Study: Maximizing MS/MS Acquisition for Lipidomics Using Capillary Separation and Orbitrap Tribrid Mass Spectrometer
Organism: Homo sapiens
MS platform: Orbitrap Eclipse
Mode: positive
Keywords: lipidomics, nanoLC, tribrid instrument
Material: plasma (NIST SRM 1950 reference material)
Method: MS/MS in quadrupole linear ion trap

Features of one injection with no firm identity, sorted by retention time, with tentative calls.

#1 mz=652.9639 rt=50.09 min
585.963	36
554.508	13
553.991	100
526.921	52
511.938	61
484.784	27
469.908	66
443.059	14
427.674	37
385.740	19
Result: Likely inorganic or metal-containing ion.

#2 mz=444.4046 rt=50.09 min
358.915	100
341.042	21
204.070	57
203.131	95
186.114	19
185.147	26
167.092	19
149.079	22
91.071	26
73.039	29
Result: Ion formula probably C26H54NO4+. Some main peaks are unassigned, so the spectrum may be mixed.

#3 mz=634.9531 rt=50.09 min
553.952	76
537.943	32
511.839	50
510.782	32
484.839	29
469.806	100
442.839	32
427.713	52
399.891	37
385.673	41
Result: Likely inorganic or metal-containing ion.

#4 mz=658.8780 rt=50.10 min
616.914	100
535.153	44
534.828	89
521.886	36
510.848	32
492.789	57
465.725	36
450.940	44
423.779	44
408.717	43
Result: Likely inorganic or metal-containing ion.

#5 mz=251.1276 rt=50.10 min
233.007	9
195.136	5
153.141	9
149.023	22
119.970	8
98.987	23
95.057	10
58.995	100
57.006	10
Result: Ion formula probably C14H19O4+. This spectrum alone may not be enough to confirm it. Some main peaks are unassigned, so the spectrum may be mixed.

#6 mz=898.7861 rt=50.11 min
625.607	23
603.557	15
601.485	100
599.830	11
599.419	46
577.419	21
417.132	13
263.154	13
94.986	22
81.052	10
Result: Ion formula probably C57H104NO6+.

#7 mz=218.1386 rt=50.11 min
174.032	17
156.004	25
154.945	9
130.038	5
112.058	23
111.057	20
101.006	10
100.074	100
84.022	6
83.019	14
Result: Ion formula probably C10H20NO4+.

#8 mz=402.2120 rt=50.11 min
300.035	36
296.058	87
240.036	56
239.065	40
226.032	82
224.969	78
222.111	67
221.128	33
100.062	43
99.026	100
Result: Likely siloxane background ion. A better scan would help confirm this.
